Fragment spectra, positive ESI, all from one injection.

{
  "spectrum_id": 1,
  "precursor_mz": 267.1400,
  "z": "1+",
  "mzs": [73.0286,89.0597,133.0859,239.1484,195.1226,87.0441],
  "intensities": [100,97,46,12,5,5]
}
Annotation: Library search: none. No formula scored well. By mass alone: 89.0597 C4H9O2+, 87.0441 C4H7O2+, 73.0286 C3H5O2+. Commonly read as 89.0597 (polyethylene glycol unit), though other structures fit. It comes off at 12 s.

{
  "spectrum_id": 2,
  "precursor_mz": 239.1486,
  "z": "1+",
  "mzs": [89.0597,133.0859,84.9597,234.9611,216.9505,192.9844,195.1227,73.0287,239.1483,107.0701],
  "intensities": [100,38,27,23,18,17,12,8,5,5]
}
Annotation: [M+H]+ of C10H22O6; probably pentaethylene glycol, OCCOCCOCCOCCOCCO or a near isomer. Likely class: Organooxygen compounds. It comes off at 13 s.
Peak assignments: 73.0287 C3H5O2+; 89.0597 C4H9O2+; 107.0701 C4H11O3+; 133.0859 C6H13O3+; 195.1227 C8H19O5+ (loss of C2H4O); 239.1483 C10H23O6+ (precursor)
Possible structures for C10H22O6 [M+H]+ (probability): pentaethylene glycol, OCCOCCOCCOCCOCCO 44%; not listed 56%

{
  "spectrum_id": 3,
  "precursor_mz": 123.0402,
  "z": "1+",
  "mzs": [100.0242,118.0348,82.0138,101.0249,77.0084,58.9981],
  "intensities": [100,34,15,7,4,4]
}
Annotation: Probably not a sample metabolite as such: magnesium adduct ion, MgC4H7N2O+. It comes off at 13 s.

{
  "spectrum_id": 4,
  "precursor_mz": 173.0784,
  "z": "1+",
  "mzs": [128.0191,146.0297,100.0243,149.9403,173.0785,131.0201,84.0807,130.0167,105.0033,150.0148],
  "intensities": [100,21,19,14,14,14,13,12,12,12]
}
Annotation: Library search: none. No formula scored well. It comes off at 13 s.

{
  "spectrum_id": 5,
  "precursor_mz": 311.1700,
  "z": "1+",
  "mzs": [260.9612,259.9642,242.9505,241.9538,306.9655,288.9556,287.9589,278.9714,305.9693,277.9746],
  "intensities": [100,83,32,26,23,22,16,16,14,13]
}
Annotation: Composition C13H27O8+; not identified further. A better scan would help confirm this. Some main peaks are unassigned, so the spectrum may be mixed. It comes off at 13 s.

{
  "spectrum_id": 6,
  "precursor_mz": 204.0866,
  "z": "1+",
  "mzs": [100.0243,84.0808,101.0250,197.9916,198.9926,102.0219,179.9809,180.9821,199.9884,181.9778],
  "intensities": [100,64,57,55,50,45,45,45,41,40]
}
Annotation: Composition C8H14NO5+; not identified further. A better scan would help confirm this. Some main peaks are unassigned, so the spectrum may be mixed. It comes off at 13 s.

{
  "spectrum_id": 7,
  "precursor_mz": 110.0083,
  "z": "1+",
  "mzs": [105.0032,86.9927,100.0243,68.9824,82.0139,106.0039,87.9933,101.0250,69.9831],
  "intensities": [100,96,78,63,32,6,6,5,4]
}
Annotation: Probably not a sample metabolite as such: magnesium adduct ion, MgC3H4NO2+. It comes off at 14 s.

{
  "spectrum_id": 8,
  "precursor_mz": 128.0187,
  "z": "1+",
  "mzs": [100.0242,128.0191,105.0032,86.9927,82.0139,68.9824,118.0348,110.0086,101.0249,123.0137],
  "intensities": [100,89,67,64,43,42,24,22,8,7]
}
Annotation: Probably not a sample metabolite as such: magnesium adduct ion, MgC3H6NO3+. It comes off at 14 s.

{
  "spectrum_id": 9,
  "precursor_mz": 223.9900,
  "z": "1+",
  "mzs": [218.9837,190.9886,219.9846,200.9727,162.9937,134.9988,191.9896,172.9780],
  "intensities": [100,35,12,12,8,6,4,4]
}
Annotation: Reads as metal adduct ion. It comes off at 14 s.

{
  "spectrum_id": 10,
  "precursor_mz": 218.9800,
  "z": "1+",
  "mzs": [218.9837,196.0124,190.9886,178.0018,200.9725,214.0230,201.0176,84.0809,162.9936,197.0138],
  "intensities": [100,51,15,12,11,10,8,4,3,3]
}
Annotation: Reads as inorganic or metal-containing ion. A better scan would help confirm this. It comes off at 14 s.

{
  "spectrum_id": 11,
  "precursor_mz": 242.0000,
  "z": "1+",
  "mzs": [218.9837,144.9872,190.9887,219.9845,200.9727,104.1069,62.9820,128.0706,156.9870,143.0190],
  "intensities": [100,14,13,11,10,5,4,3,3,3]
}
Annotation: Reads as inorganic or metal-containing ion. It comes off at 15 s.

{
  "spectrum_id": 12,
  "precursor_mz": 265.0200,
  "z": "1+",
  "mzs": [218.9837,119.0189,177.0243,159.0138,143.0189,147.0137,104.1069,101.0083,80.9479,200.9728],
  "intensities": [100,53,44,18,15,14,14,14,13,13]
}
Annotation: Reads as inorganic or metal-containing ion. A better scan would help confirm this. It comes off at 15 s.

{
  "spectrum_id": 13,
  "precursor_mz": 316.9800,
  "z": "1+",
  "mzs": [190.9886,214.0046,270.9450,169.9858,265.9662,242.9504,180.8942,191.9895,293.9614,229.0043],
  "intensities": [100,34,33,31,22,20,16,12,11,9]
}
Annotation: Reads as inorganic or metal-containing ion. A better scan would help confirm this. It comes off at 15 s.

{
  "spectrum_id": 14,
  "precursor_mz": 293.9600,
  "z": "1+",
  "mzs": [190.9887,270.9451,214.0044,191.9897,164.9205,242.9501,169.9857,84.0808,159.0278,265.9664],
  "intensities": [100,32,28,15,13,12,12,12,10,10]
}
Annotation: Reads as inorganic or metal-containing ion. A better scan would help confirm this. It comes off at 15 s.

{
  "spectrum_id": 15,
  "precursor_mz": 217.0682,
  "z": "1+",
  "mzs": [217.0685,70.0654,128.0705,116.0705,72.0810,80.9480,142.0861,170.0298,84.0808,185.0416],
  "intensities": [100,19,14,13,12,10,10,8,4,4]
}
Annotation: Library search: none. No formula scored well. Mass differences fit CH4O to 185.0416. By mass alone: 70.0654 C4H8N+. Commonly read as 70.0654 (proline immonium), though other structures fit. It comes off at 16 s.

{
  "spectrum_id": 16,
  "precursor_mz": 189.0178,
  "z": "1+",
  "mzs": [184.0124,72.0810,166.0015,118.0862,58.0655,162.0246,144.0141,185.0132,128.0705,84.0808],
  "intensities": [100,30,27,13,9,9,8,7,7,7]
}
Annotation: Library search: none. No formula scored well. It comes off at 16 s.

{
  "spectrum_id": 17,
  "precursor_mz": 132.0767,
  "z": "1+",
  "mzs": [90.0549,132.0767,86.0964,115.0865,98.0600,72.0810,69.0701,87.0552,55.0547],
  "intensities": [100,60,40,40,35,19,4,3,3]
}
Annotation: Likely Creatine, CN(CC(=O)O)C(=N)N (C4H9N3O2, [M+H]+). It comes off at 16 s.

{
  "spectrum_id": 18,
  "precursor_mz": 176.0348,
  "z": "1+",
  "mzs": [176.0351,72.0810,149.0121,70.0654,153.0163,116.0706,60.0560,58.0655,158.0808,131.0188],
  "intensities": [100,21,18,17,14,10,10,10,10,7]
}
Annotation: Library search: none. No formula scored well. It comes off at 16 s.

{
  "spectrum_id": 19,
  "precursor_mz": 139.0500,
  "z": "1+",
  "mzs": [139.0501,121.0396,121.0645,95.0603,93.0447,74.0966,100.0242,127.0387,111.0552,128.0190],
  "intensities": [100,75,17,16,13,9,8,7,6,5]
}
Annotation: Likely Urocanic acid, O=C(O)C=Cc1cnc[nH]1 (C6H6N2O2, [M+H]+). A better scan would help confirm this. It comes off at 17 s.
Peak assignments: 93.0447 C5H5N2+ (loss of CH2O2); 95.0603 C5H7N2+ (loss of CO2); 111.0552 C5H7N2O+ (loss of CO); 121.0396 C6H5N2O+ (loss of H2O); 139.0501 C6H7N2O2+ (precursor)
Possible structures for C6H6N2O2 [M+H]+ (probability): Urocanic acid, O=C(O)C=Cc1cnc[nH]1 72%; 2-(1H-pyrimidin-6-ylidene)acetic acid, O=C(O)C=C1C=CN=CN1 4%; not listed 24%

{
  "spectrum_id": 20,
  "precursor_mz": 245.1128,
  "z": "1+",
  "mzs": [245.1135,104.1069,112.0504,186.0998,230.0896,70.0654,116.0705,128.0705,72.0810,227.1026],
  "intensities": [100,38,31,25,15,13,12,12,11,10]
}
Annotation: Tentative composition C10H17N2O5+. It comes off at 17 s.
Peak assignments: 70.0654 C4H8N+; 72.0810 C4H10N+; 104.1069 C5H14NO+; 116.0705 C5H10NO2+; 128.0705 C6H10NO2+; 227.1026 C10H15N2O4+ (loss of H2O); 230.0896 C9H14N2O5+•; 245.1135 C10H17N2O5+ (precursor)

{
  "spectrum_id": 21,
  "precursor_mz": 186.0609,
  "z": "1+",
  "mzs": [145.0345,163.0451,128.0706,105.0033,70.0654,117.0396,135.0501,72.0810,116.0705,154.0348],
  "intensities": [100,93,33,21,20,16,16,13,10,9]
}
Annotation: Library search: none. No formula scored well. By mass alone: 116.0705 C5H10NO2+. It comes off at 18 s.

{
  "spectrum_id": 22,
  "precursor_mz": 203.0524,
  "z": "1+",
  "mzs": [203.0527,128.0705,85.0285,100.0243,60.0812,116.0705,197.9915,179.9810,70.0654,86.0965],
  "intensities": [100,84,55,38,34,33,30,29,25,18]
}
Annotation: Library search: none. No formula scored well. It comes off at 18 s.

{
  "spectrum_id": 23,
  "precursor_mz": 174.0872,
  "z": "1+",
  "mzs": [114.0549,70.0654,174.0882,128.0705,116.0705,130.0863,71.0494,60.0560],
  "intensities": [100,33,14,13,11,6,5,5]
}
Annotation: [M+H]+ of C6H11N3O3; best candidate, uncertain: 2-oxoarginine, N=C(N)NCCCC(=O)C(=O)O. It comes off at 18 s.
Peak assignments: 70.0654 C4H8N+; 71.0494 C4H7O+; 114.0549 C5H8NO2+ (loss of CH4N2O); 116.0705 C5H10NO2+ (loss of CH2N2O); 174.0882 C6H12N3O3+ (precursor)
Possible structures for C6H11N3O3 [M+H]+ (probability): 2-oxoarginine, N=C(N)NCCCC(=O)C(=O)O 68%; not listed 32%

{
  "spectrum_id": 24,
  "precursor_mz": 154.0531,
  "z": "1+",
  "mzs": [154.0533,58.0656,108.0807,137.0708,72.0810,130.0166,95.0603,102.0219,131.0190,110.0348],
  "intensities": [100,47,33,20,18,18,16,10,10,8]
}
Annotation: Tentative composition C4H12NO3S+. The call may need more than this one scan. It comes off at 19 s.

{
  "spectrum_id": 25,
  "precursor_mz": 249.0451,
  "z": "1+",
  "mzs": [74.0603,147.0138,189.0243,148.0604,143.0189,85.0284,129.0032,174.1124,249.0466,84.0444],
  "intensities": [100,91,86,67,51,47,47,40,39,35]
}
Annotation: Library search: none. Candidate ion formulas, none certain: C9H14ClN2O2S+ 0.16. Mass differences fit C2H4O2 to 189.0243. It comes off at 19 s.

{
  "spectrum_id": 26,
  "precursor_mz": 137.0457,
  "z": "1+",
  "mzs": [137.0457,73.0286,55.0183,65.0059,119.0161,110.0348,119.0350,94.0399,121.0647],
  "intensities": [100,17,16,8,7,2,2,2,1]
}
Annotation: Ion C5H5N4O+, likely [M+H]+ of C5H4N4O; structure open. It comes off at 19 s.

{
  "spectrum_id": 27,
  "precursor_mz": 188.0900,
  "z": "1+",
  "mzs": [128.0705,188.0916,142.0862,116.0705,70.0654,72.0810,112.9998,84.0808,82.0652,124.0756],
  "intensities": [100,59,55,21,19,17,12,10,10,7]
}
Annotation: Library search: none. No formula scored well. By mass alone: 142.0862 C7H12NO2+, 128.0705 C6H10NO2+, 124.0756 C7H10NO+, 116.0705 C5H10NO2+, 84.0808 C5H10N+, 82.0652 C5H8N+, 72.0810 C4H10N+, 70.0654 C4H8N+. Commonly read as 70.0654 (proline immonium), though other structures fit. It comes off at 20 s.

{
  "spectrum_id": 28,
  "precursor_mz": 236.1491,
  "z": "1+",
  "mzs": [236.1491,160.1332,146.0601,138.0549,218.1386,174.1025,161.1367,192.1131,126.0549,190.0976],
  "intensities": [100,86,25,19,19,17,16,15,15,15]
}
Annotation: Tentative composition C10H22NO5+. It comes off at 20 s.
Peak assignments: 126.0549 C6H8NO2+; 138.0549 C7H8NO2+ (loss of C3H14O3); 160.1332 C8H18NO2+ (loss of C2H4O3); 218.1386 C10H20NO4+ (loss of H2O); 236.1491 C10H22NO5+ (precursor)

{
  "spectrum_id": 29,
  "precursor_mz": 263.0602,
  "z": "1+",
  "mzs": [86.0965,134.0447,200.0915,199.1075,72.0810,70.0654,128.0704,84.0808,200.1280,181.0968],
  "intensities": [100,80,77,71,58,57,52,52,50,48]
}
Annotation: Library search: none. No formula scored well. By mass alone: 70.0654 C4H8N+. Commonly read as 70.0654 (proline immonium), though other structures fit. It comes off at 21 s.

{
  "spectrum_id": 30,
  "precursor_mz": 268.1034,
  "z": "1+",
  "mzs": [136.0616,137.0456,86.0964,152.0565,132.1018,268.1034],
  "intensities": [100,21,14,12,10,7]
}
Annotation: Likely Adenosine, Nc1ncnc2c1ncn2C1OC(CO)C(O)C1O (C10H13N5O4, [M+H]+). Likely class: Purine nucleosides. It comes off at 21 s.
Peak assignments: 136.0616 C5H6N5+ protonated adenine; 137.0456 C5H5N4O+; 152.0565 C5H6N5O+; 268.1034 C10H14N5O4+ (precursor)
Possible structures for C10H13N5O4 [M+H]+ (probability): Adenosine, Nc1ncnc2c1ncn2C1OC(CO)C(O)C1O 79%; not listed 21%

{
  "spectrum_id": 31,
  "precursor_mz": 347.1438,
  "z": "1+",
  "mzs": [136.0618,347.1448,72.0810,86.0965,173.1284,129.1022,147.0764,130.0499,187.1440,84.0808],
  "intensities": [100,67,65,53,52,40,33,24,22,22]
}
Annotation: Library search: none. No formula scored well. By mass alone: 173.1284 C8H17N2O2+, 147.0764 C5H11N2O3+, 136.0618 C5H6N5+, 130.0499 C5H8NO3+, 129.1022 C6H13N2O+, 86.0965 C5H12N+, 84.0808 C5H10N+, 72.0810 C4H10N+. Commonly read as 136.0618 (protonated adenine), 86.0965 (leucine or isoleucine immonium), 84.0808 (lysine or pipecolate immonium), though other structures fit. It comes off at 22 s.

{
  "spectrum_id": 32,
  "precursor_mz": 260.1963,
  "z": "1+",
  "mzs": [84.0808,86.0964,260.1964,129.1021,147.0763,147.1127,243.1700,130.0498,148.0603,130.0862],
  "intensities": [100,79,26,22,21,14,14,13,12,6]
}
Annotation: [M+H]+ of C12H25N3O3; probably H-Lys-Leu-OH, CC(C)CC(NC(=O)C(N)CCCCN)C(=O)O or a near isomer. Likely class: Carboxylic acids and derivatives. It comes off at 22 s.
Peak assignments: 84.0808 C5H10N+; 86.0964 C5H12N+; 129.1021 C6H13N2O+; 130.0498 C5H8NO3+; 130.0862 C6H12NO2+; 147.0763 C5H11N2O3+; 147.1127 C6H15N2O2+; 243.1700 C12H23N2O3+ (loss of NH3); 260.1964 C12H26N3O3+ (precursor)
Possible structures for C12H25N3O3 [M+H]+ (probability): Lysyl-Isoleucine, CCC(C)C(NC(=O)C(N)CCCCN)C(=O)O 9%; isoleucyl-lysine, CCC(C)C(N)C(=O)NC(CCCCN)C(=O)O 5%; H-Lys-Leu-OH, CC(C)CC(NC(=O)C(N)CCCCN)C(=O)O 5%; 6-amino-2-(2-aminohexanoylamino)hexanoic acid, CCCCC(N)C(=O)NC(CCCCN)C(=O)O 3%; not listed 78%

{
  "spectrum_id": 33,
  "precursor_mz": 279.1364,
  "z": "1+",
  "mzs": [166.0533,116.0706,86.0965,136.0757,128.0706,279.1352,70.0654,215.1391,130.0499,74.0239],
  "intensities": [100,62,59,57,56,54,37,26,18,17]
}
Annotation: Tentatively tyrosyl-proline, NC(Cc1ccc(O)cc1)C(=O)N1CCCC1C(=O)O or a related isomer (C14H18N2O4, [M+H]+). It comes off at 24 s.
Peak assignments: 70.0654 C4H8N+; 74.0239 C2H4NO2+; 86.0965 C5H12N+; 116.0706 C5H10NO2+; 128.0706 C6H10NO2+; 130.0499 C5H8NO3+; 136.0757 C8H10NO+; 166.0533 C11H6N2+•; 279.1352 C14H19N2O4+ (precursor)

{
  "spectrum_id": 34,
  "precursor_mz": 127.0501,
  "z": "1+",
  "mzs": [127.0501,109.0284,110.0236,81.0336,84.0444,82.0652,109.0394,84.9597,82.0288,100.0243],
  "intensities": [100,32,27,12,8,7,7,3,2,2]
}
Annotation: Likely Thymine, Cc1cnc(O)nc1O (C5H6N2O2, [M+H]+). It comes off at 24 s.

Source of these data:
Source given for the study: environmental samples
Acquired on: Q Exactive
Study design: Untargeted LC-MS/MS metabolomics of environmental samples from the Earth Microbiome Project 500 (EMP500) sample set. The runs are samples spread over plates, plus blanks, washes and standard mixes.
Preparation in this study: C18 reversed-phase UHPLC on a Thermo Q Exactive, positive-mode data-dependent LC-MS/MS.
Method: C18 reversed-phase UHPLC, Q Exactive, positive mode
Dataset: EMP 500 Metabolomics
Tags: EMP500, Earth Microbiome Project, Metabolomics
